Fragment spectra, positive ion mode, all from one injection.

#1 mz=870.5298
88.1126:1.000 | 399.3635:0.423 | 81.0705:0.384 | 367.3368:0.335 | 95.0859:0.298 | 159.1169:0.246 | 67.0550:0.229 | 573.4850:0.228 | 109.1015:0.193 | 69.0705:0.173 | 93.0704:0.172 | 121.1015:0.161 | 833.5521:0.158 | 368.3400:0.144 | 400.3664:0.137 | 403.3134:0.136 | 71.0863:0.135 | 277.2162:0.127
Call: Fragments with one fitting formula: 159.1169 C12H15+, 121.1015 C9H13+, 109.1015 C8H13+, 95.0859 C7H11+, 93.0704 C7H9+, 88.1126 C5H14N+, 81.0705 C6H9+, 71.0863 C5H11+, 69.0705 C5H9+, 67.0550 C5H7+. No confident formula. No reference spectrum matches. Elutes at 15.9 min.

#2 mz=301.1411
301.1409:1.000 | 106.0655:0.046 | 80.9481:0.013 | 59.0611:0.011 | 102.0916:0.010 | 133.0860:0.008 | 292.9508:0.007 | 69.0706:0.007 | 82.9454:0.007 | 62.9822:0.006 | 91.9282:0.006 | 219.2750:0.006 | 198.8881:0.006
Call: Fragments with one fitting formula: 106.0655 C7H8N+, 69.0706 C5H9+, 59.0611 C2H7N2+. No confident formula. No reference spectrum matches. Elutes at 14.3 min.

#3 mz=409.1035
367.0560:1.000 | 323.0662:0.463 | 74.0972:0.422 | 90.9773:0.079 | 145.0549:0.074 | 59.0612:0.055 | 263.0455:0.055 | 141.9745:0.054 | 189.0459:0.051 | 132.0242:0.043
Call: Fragments with one fitting formula: 74.0972 C4H12N+, 59.0612 C2H7N2+. Candidate ion formulas, none certain: C19H19F2N2O4S+ (100% of fragment height). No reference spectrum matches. Elutes at 17.3 min.

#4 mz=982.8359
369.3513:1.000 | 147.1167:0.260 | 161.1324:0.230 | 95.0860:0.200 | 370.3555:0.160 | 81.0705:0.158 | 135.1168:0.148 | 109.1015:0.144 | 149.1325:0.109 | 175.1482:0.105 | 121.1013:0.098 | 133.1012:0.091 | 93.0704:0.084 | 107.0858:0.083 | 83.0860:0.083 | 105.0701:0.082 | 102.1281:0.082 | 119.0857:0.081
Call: Fragments with one fitting formula: 161.1324 C12H17+, 149.1325 C11H17+, 147.1167 C11H15+, 135.1168 C10H15+, 133.1012 C10H13+, 121.1013 C9H13+, 119.0857 C9H11+, 109.1015 C8H13+, 107.0858 C8H11+, 105.0701 C8H9+, 102.1281 C6H16N+, 95.0860 C7H11+, 93.0704 C7H9+, 83.0860 C6H11+, 81.0705 C6H9+. No confident formula. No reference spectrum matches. Elutes at 14.1 min.

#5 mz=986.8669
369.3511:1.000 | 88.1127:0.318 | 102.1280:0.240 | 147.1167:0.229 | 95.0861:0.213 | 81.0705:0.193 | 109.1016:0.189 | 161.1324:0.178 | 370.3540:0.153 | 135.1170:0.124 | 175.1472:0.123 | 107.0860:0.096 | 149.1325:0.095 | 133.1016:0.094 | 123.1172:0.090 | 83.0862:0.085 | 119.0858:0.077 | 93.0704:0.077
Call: Fragments with one fitting formula: 161.1324 C12H17+, 149.1325 C11H17+, 147.1167 C11H15+, 135.1170 C10H15+, 133.1016 C10H13+, 123.1172 C9H15+, 119.0858 C9H11+, 109.1016 C8H13+, 107.0860 C8H11+, 102.1280 C6H16N+, 95.0861 C7H11+, 93.0704 C7H9+, 88.1127 C5H14N+, 83.0862 C6H11+, 81.0705 C6H9+. No confident formula. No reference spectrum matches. Elutes at 14.5 min.

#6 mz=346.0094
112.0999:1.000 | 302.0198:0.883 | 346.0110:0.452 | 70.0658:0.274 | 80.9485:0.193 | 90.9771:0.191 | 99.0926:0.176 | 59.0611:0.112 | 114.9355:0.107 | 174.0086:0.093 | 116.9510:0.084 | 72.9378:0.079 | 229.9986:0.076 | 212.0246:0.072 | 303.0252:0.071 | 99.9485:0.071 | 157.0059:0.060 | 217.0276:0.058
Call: Probably not a sample metabolite as such: iron adduct ion, FeC10H14N2O8+. This scan alone may not settle the call. Estimated probability 0.64. Elutes at 17.4 min.

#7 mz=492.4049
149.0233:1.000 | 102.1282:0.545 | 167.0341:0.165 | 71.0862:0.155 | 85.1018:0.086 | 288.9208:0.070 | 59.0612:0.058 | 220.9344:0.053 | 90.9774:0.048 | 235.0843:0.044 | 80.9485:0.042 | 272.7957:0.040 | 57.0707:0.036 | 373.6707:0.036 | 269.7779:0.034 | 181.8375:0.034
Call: Best ion formula, uncertain: C30H54NO4+. Class: Benzene and substituted derivatives. Estimated probability 0.81. Elutes at 17.4 min.
Annotated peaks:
- 167.0341: C8H7O4+
- 149.0233: C8H5O3+
- 85.1018: C6H13+
- 71.0862: C5H11+

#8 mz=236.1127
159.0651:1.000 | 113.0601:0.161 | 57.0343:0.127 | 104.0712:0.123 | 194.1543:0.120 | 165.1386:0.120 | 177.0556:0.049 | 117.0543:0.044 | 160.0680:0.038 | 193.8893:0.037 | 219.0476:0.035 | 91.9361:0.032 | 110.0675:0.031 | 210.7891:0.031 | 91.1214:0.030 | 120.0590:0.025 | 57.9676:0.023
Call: [M+NH4]+ of C9H14O6; probably triacetin, CC(=O)OCC(COC(C)=O)OC(C)=O or a near isomer. Estimated probability 0.82. Elutes at 17.4 min.
Candidates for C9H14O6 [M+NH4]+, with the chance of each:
- triacetin, CC(=O)OCC(COC(C)=O)OC(C)=O (0.41)
- 1,1-diacetyloxypropan-2-yl acetate, CC(=O)OC(C)C(OC(C)=O)OC(C)=O (0.04)
- other (0.55)
Annotated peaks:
- 159.0651: C7H11O4+ (loss of C2H7NO2)
- 117.0543: C5H9O3+ (loss of C4H9NO3)
- 113.0601: C6H9O2+ (loss of C3H9NO4)
- 57.0343: C3H5O+ (loss of C6H13NO5)

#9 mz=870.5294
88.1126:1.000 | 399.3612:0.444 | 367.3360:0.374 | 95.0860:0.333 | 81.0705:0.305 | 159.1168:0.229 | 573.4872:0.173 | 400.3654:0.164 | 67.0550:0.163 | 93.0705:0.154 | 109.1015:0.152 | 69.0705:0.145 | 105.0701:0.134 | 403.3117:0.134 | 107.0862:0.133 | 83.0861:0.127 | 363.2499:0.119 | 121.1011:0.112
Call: Fragments with one fitting formula: 159.1168 C12H15+, 121.1011 C9H13+, 109.1015 C8H13+, 107.0862 C8H11+, 105.0701 C8H9+, 95.0860 C7H11+, 93.0705 C7H9+, 88.1126 C5H14N+, 83.0861 C6H11+, 81.0705 C6H9+, 69.0705 C5H9+, 67.0550 C5H7+. No confident formula. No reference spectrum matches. Elutes at 14.5 min.

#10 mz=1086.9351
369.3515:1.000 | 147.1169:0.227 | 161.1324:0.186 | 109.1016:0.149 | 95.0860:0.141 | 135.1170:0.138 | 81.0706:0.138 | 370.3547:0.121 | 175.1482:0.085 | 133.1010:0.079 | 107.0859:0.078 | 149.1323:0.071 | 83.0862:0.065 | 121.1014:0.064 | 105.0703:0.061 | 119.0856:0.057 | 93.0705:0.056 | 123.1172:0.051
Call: Fragments with one fitting formula: 161.1324 C12H17+, 149.1323 C11H17+, 147.1169 C11H15+, 135.1170 C10H15+, 133.1010 C10H13+, 123.1172 C9H15+, 121.1014 C9H13+, 119.0856 C9H11+, 109.1016 C8H13+, 107.0859 C8H11+, 105.0703 C8H9+, 95.0860 C7H11+, 93.0705 C7H9+, 83.0862 C6H11+, 81.0706 C6H9+. No confident formula. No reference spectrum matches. Elutes at 15.5 min.

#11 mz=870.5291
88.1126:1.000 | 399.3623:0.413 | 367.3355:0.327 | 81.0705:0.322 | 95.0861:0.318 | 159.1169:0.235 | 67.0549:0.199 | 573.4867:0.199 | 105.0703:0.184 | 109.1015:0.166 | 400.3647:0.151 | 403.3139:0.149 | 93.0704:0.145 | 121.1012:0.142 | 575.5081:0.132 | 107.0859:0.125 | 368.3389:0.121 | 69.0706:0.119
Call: Fragments with one fitting formula: 159.1169 C12H15+, 121.1012 C9H13+, 109.1015 C8H13+, 107.0859 C8H11+, 105.0703 C8H9+, 95.0861 C7H11+, 93.0704 C7H9+, 88.1126 C5H14N+, 81.0705 C6H9+, 69.0706 C5H9+, 67.0549 C5H7+. No confident formula. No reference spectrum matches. Elutes at 15.2 min.

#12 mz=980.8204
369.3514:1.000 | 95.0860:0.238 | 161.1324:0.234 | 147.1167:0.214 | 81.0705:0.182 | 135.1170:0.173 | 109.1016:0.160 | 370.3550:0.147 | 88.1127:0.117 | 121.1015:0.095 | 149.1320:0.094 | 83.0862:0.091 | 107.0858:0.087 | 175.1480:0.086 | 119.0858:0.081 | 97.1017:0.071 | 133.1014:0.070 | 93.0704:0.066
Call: Fragments with one fitting formula: 161.1324 C12H17+, 147.1167 C11H15+, 135.1170 C10H15+, 133.1014 C10H13+, 121.1015 C9H13+, 119.0858 C9H11+, 109.1016 C8H13+, 107.0858 C8H11+, 97.1017 C7H13+, 95.0860 C7H11+, 93.0704 C7H9+, 88.1127 C5H14N+, 83.0862 C6H11+, 81.0705 C6H9+. No confident formula. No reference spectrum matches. Elutes at 13.9 min.

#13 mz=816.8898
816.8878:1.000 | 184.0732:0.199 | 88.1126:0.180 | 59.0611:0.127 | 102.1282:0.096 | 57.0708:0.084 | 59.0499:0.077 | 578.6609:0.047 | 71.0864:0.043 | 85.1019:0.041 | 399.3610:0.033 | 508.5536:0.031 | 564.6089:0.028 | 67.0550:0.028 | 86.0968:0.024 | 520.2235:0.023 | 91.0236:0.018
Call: Fragments with one fitting formula: 102.1282 C6H16N+, 88.1126 C5H14N+, 86.0968 C5H12N+, 85.1019 C6H13+, 71.0864 C5H11+, 67.0550 C5H7+, 59.0611 C2H7N2+, 59.0499 C3H7O+, 57.0708 C4H9+. No confident formula. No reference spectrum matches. Elutes at 14.7 min.

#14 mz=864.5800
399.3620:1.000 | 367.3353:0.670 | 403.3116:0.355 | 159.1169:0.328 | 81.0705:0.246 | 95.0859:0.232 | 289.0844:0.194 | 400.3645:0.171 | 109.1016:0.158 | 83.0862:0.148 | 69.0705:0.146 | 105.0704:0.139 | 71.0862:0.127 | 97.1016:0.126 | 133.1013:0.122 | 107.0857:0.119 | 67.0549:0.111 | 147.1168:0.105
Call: Fragments with one fitting formula: 159.1169 C12H15+, 147.1168 C11H15+, 133.1013 C10H13+, 109.1016 C8H13+, 107.0857 C8H11+, 105.0704 C8H9+, 97.1016 C7H13+, 95.0859 C7H11+, 83.0862 C6H11+, 81.0705 C6H9+, 71.0862 C5H11+, 69.0705 C5H9+, 67.0549 C5H7+. No confident formula. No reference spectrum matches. Elutes at 15.1 min.

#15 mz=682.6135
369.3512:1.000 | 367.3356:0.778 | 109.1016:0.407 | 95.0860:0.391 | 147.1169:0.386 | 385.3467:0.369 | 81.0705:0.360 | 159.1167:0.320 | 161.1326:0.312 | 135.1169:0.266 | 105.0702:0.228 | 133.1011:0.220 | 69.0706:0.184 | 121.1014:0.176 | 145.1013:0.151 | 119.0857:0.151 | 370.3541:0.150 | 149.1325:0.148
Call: C45H80NO3+; most likely C45H76O3 as [M+NH4]+. No structure assigned. Estimated probability 0.74. Elutes at 14.5 min.
Annotated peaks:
- 385.3467: C27H45O+
- 369.3512: C27H45+
- 367.3356: C27H43+
- 161.1326: C12H17+
- 159.1167: C12H15+
- 149.1325: C11H17+
- 147.1169: C11H15+
- 145.1013: C11H13+
- 135.1169: C10H15+
- 133.1011: C10H13+
- 121.1014: C9H13+
- 119.0857: C9H11+
- 109.1016: C8H13+
- 105.0702: C8H9+
- 95.0860: C7H11+
- 81.0705: C6H9+
- 69.0706: C5H9+

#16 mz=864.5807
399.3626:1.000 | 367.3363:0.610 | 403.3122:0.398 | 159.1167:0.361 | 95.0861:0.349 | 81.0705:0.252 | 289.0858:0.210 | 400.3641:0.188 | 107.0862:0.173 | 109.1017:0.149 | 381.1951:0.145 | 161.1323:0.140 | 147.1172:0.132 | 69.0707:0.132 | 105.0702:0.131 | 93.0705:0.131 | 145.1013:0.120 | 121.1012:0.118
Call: Fragments with one fitting formula: 159.1167 C12H15+, 147.1172 C11H15+, 145.1013 C11H13+, 121.1012 C9H13+, 109.1017 C8H13+, 107.0862 C8H11+, 105.0702 C8H9+, 95.0861 C7H11+, 93.0705 C7H9+, 81.0705 C6H9+, 69.0707 C5H9+. No confident formula. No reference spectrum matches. Elutes at 15.8 min.

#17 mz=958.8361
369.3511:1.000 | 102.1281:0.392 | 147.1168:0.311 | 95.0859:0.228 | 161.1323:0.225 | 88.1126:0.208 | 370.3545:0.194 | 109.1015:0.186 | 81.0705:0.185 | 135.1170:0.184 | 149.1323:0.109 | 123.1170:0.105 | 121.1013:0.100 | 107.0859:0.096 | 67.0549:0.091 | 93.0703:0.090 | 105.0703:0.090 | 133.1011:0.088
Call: Fragments with one fitting formula: 149.1323 C11H17+, 147.1168 C11H15+, 135.1170 C10H15+, 133.1011 C10H13+, 123.1170 C9H15+, 121.1013 C9H13+, 109.1015 C8H13+, 107.0859 C8H11+, 105.0703 C8H9+, 102.1281 C6H16N+, 95.0859 C7H11+, 93.0703 C7H9+, 88.1126 C5H14N+, 81.0705 C6H9+, 67.0549 C5H7+. No confident formula. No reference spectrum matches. Elutes at 14.3 min.

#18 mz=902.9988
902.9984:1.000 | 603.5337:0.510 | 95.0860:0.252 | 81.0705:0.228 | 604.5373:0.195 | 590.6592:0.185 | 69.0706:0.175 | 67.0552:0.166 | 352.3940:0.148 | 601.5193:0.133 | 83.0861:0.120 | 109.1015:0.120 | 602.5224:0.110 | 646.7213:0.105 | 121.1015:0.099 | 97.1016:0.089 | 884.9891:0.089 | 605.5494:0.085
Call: Mass differences fit H2O to 884.9891. Fragments with one fitting formula: 121.1015 C9H13+, 109.1015 C8H13+, 97.1016 C7H13+, 95.0860 C7H11+, 83.0861 C6H11+, 81.0705 C6H9+, 69.0706 C5H9+, 67.0552 C5H7+. No confident formula. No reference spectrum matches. Elutes at 14.2 min.

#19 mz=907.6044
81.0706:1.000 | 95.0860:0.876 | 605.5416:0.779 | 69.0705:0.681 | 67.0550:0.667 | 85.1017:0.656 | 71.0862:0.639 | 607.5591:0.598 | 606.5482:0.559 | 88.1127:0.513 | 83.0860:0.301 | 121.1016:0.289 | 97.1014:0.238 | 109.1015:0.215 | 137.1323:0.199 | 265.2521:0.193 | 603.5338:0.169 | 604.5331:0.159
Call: Fragments with one fitting formula: 137.1323 C10H17+, 121.1016 C9H13+, 109.1015 C8H13+, 97.1014 C7H13+, 95.0860 C7H11+, 88.1127 C5H14N+, 85.1017 C6H13+, 83.0860 C6H11+, 81.0706 C6H9+, 71.0862 C5H11+, 69.0705 C5H9+, 67.0550 C5H7+. No confident formula. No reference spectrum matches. Elutes at 14.3 min.

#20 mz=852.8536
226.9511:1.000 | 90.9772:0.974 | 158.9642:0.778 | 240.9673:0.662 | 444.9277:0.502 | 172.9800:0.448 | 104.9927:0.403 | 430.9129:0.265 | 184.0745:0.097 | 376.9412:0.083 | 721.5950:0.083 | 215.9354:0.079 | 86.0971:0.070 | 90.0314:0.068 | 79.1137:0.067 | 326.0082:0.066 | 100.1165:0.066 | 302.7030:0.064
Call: Probably not a sample metabolite as such: salt cluster ion, C13H14O24Na13+. Estimated probability 0.70. Elutes at 16.8 min.

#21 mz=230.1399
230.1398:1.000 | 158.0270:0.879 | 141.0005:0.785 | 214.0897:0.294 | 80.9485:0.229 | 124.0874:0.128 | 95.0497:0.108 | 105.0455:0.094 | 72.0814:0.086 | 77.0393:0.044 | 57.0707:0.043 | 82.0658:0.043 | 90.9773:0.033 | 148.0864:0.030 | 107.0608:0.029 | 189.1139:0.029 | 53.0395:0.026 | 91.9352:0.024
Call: Best ion formula, uncertain: C12H16N5+. The call may need more than this one scan. Some main peaks are unassigned, so the spectrum may be mixed. Elutes at 17.3 min.

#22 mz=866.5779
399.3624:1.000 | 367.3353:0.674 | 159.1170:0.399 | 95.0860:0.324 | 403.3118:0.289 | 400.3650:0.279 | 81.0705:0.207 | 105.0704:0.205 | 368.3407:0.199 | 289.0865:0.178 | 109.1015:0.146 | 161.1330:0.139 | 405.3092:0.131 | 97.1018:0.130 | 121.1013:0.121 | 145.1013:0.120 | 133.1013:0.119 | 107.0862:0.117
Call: Fragments with one fitting formula: 161.1330 C12H17+, 159.1170 C12H15+, 145.1013 C11H13+, 133.1013 C10H13+, 121.1013 C9H13+, 109.1015 C8H13+, 107.0862 C8H11+, 105.0704 C8H9+, 97.1018 C7H13+, 95.0860 C7H11+, 81.0705 C6H9+. No confident formula. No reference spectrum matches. Elutes at 16.0 min.

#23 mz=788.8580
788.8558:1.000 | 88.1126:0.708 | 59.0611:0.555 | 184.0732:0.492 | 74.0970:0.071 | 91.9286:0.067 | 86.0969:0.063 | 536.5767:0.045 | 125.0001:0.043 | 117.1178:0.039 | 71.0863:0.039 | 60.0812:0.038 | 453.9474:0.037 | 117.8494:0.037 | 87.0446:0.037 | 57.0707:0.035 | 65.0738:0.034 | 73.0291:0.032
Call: Fragments with one fitting formula: 88.1126 C5H14N+, 87.0446 C4H7O2+, 86.0969 C5H12N+, 74.0970 C4H12N+, 71.0863 C5H11+, 60.0812 C3H10N+, 59.0611 C2H7N2+. No confident formula. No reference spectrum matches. Elutes at 14.5 min.

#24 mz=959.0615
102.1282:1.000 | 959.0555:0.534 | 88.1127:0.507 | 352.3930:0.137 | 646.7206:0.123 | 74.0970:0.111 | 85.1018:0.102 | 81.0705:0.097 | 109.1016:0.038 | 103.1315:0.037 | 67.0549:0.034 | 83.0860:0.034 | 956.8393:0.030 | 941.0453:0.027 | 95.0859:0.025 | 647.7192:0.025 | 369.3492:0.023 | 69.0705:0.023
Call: Fragments with one fitting formula: 102.1282 C6H16N+, 88.1127 C5H14N+, 85.1018 C6H13+, 81.0705 C6H9+, 74.0970 C4H12N+. No confident formula. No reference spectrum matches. Elutes at 14.6 min.

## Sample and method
Organism: Homo sapiens
Material: plasma
Extract: chloroform/methanol (2:1)
Project: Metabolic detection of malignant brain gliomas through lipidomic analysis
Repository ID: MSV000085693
